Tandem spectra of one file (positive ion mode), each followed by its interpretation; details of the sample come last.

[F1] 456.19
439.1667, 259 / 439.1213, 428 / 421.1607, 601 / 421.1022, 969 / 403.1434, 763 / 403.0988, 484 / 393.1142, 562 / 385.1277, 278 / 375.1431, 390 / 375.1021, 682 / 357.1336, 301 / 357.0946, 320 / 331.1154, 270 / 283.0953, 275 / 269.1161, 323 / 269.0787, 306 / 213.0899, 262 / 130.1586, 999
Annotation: Low-mass fragments fit 130.1586 C8H20N+. Formula: undetermined. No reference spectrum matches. Observed at 2.9 min.

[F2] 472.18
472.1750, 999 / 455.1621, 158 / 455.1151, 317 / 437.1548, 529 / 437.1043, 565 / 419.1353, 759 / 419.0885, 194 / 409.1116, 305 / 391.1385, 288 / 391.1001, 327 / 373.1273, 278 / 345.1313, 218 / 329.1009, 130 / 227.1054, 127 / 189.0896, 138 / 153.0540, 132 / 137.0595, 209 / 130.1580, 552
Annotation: Low-mass fragments fit 153.0540 C8H9O3+, 137.0595 C8H9O2+, 130.1580 C8H20N+. Formula: undetermined. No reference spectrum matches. Observed at 2.9 min.

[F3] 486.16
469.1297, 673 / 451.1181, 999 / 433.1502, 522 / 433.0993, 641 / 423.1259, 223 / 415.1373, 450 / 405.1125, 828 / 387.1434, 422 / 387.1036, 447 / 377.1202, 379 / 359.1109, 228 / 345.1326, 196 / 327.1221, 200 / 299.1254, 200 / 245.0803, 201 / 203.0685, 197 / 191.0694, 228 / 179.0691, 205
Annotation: Formula: undetermined. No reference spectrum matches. Observed at 3.0 min.

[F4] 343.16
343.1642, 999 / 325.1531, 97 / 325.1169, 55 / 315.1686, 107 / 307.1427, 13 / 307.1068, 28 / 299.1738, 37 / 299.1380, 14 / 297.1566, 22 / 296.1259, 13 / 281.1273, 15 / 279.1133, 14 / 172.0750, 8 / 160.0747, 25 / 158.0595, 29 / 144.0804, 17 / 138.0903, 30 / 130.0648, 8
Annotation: Low-mass fragments fit 160.0747 C10H10NO+, 144.0804 C10H10N+, 138.0903 C8H12NO+, 130.0648 C9H8N+. Formula: undetermined. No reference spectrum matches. Observed at 3.1 min.

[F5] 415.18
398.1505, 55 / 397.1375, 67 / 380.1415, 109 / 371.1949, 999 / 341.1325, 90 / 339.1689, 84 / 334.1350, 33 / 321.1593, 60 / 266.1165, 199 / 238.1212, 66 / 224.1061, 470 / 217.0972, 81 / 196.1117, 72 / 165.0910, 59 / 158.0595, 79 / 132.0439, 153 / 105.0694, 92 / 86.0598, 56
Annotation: Low-mass fragments fit 105.0694 C8H9+, 86.0598 C4H8NO+. Formula: undetermined. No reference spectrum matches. Observed at 3.1 min.

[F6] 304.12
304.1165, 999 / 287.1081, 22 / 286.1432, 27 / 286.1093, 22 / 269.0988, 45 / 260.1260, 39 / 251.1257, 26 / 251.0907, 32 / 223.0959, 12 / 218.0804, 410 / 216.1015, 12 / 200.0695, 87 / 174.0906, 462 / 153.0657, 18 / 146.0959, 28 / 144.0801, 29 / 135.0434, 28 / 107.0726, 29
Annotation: Low-mass fragments fit 146.0959 C10H12N+, 144.0801 C10H10N+. Formula: undetermined. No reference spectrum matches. Observed at 3.1 min.

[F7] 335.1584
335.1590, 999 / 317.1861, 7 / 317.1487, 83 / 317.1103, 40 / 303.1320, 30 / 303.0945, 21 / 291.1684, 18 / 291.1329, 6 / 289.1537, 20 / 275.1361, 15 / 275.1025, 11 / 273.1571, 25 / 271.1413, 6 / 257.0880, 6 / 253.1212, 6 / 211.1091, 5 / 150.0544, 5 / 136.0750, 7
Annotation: Low-mass fragments fit 136.0750 C8H10NO+. Formula: undetermined. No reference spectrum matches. Observed at 3.2 min.

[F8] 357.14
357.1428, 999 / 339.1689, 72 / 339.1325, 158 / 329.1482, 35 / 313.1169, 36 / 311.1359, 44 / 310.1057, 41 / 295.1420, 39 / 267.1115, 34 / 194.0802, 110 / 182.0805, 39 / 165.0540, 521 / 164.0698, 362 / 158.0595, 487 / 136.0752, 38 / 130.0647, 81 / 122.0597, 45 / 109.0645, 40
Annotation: Low-mass fragments fit 136.0752 C8H10NO+, 130.0647 C9H8N+, 122.0597 C7H8NO+, 109.0645 C7H9O+. Possible markers: 130.0647 (indole methylene). Formula: undetermined. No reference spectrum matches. Observed at 3.2 min.

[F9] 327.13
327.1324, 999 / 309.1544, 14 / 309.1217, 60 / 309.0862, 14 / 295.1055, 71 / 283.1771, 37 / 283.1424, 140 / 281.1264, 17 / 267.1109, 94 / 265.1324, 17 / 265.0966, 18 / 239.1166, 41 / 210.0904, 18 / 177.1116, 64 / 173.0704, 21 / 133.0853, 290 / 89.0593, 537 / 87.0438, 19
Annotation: Low-mass fragments fit 133.0853 C6H13O3+, 89.0593 C4H9O2+. Possible markers: 133.0853 (polyethylene glycol unit), 89.0593 (polyethylene glycol unit). Formula: undetermined. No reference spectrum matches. Observed at 3.2 min.

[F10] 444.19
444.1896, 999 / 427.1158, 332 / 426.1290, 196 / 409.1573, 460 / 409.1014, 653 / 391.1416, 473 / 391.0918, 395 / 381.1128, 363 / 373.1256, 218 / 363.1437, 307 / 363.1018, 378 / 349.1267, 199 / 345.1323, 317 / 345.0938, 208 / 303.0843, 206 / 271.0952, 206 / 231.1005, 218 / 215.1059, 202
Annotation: Formula: undetermined. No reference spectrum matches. Observed at 3.3 min.

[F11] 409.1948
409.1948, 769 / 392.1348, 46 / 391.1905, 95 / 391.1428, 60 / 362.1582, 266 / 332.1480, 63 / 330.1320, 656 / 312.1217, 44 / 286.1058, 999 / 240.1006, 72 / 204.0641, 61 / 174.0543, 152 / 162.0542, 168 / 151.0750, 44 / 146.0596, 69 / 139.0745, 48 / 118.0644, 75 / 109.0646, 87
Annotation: Low-mass fragments fit 118.0644 C8H8N+, 109.0646 C7H9O+. Formula: undetermined. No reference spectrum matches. Observed at 3.4 min.

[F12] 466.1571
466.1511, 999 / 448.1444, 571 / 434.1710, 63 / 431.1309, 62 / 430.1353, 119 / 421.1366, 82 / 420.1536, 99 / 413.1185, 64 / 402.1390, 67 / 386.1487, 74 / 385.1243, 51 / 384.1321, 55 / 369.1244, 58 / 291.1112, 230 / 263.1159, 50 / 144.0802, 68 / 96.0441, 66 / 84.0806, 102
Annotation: Low-mass fragments fit 144.0802 C10H10N+, 96.0441 C5H6NO+, 84.0806 C5H10N+. Possible markers: 84.0806 (lysine or pipecolate immonium). Formula: undetermined. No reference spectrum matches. Observed at 3.4 min.

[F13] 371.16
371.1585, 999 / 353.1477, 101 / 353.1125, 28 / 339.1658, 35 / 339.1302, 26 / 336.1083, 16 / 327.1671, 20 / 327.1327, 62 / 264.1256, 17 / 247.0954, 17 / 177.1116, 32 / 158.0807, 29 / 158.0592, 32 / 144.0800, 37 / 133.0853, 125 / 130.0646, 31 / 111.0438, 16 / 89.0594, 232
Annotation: Low-mass fragments fit 158.0807 C7H12NO3+, 144.0800 C10H10N+, 133.0853 C6H13O3+, 130.0646 C9H8N+, 111.0438 C6H7O2+, 89.0594 C4H9O2+. Possible markers: 133.0853 (polyethylene glycol unit), 89.0594 (polyethylene glycol unit). Formula: undetermined. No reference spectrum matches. Observed at 3.5 min.

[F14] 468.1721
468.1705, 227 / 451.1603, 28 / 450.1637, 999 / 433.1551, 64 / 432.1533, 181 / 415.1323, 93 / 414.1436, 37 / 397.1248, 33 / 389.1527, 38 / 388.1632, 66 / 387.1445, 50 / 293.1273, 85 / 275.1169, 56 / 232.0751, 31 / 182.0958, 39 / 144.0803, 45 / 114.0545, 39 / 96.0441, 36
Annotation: Formula: undetermined. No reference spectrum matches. Observed at 3.5 min.

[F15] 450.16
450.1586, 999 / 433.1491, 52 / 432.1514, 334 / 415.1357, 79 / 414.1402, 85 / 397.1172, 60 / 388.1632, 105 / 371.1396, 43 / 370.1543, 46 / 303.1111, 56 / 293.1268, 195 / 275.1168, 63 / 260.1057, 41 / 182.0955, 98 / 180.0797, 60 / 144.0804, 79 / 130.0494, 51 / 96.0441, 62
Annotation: Low-mass fragments fit 144.0804 C10H10N+, 130.0494 C5H8NO3+, 96.0441 C5H6NO+. Formula: undetermined. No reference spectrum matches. Observed at 3.5 min.

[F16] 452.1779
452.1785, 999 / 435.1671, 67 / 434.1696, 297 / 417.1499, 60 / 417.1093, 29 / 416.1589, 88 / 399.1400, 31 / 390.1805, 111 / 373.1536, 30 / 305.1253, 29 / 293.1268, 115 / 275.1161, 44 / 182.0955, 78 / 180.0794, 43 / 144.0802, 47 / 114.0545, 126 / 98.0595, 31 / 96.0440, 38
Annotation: Low-mass fragments fit 144.0802 C10H10N+, 114.0545 C5H8NO2+, 98.0595 C5H8NO+, 96.0440 C5H6NO+. Formula: undetermined. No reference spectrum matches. Observed at 3.5 min.

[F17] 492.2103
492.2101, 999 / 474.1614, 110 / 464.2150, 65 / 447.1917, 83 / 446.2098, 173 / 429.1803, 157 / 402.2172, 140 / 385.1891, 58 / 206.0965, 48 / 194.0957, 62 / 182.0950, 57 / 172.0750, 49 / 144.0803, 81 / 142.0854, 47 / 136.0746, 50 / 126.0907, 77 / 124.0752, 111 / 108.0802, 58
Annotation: Low-mass fragments fit 144.0803 C10H10N+, 142.0854 C7H12NO2+, 126.0907 C7H12NO+, 124.0752 C7H10NO+, 108.0802 C7H10N+. Formula: undetermined. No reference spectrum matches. Observed at 3.5 min.

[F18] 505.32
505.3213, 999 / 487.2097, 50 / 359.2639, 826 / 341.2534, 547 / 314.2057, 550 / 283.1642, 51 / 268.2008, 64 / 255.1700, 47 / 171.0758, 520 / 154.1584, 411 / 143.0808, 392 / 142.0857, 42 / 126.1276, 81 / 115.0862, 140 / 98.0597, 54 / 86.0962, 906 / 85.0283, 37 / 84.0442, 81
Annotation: Low-mass fragments fit 171.0758 C7H11N2O3+, 154.1584 C10H20N+, 143.0808 C6H11N2O2+, 126.1276 C8H16N+, 115.0862 C5H11N2O+, 98.0597 C5H8NO+, 86.0962 C5H12N+, 84.0442 C4H6NO+. Possible markers: 86.0962 (leucine or isoleucine immonium). Formula: undetermined. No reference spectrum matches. Observed at 3.6 min.

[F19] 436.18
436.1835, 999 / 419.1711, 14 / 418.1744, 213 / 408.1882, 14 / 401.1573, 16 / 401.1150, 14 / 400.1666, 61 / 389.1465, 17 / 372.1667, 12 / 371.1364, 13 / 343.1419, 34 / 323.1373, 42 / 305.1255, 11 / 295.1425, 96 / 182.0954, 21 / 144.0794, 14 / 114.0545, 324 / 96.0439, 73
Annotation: Low-mass fragments fit 114.0545 C5H8NO2+, 96.0439 C5H6NO+. Formula: undetermined. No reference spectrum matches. Observed at 3.7 min.

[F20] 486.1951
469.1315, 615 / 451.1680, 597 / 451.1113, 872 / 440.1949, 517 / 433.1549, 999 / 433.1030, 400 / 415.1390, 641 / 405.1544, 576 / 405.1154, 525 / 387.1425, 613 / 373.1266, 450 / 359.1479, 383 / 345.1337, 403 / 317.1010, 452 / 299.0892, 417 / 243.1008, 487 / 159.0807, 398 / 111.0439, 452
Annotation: Low-mass fragments fit 111.0439 C6H7O2+. Formula: undetermined. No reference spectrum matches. Observed at 3.7 min.

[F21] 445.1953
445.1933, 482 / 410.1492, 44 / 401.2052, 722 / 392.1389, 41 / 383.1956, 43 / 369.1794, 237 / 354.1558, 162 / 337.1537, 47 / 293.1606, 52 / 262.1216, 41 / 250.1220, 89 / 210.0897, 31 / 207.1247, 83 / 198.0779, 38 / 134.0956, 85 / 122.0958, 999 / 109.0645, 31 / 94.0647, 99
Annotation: Low-mass fragments fit 134.0956 C9H12N+, 122.0958 C8H12N+, 94.0647 C6H8N+. Formula: undetermined. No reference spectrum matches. Observed at 3.7 min.

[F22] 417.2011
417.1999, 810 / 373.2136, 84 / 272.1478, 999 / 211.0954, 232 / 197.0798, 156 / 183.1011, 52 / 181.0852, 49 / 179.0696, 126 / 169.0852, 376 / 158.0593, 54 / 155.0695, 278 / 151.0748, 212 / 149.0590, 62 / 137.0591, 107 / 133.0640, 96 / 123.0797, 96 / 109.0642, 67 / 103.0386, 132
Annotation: Low-mass fragments fit 169.0852 C9H13O3+, 155.0695 C8H11O3+, 151.0748 C9H11O2+, 137.0591 C8H9O2+, 123.0797 C8H11O+, 109.0642 C7H9O+, 103.0386 C4H7O3+. Formula: undetermined. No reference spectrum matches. Observed at 3.7 min.

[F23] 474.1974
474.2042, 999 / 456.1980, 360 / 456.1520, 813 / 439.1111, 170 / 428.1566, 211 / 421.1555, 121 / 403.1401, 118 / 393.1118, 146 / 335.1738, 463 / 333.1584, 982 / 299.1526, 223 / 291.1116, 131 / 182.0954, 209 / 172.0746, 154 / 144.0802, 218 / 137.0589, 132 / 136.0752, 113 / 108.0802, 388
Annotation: Low-mass fragments fit 172.0746 C11H10NO+, 144.0802 C10H10N+, 136.0752 C8H10NO+, 108.0802 C7H10N+. Formula: undetermined. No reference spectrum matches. Observed at 3.7 min.

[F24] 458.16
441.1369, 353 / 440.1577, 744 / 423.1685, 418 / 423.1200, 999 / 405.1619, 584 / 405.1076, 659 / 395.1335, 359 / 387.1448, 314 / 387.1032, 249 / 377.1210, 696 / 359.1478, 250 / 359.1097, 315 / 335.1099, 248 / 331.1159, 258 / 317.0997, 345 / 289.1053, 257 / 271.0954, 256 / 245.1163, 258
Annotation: Formula: undetermined. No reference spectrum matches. Observed at 3.7 min.

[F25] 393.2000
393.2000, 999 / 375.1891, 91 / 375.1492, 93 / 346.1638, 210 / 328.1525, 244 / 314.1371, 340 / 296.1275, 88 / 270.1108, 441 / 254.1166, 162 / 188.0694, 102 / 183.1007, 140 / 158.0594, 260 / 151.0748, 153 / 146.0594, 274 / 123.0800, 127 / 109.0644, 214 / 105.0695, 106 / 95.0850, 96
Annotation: Low-mass fragments fit 151.0748 C9H11O2+, 123.0800 C8H11O+, 109.0644 C7H9O+, 105.0695 C8H9+, 95.0850 C7H11+. Formula: undetermined. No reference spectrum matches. Observed at 3.7 min.

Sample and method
Source given for the study: environmental samples
Acquired on: Q Exactive
Study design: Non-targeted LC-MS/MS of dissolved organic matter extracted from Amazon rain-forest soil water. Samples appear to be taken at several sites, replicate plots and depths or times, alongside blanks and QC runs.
Sample metadata: setting: Amazon rain-forest soil; material: soil dissolved organic matter; method: C18 reverse phase, positive mode, Q Exactive; extract: solid phase extraction (PPL), methanol
Study: Soil DOM
Keywords: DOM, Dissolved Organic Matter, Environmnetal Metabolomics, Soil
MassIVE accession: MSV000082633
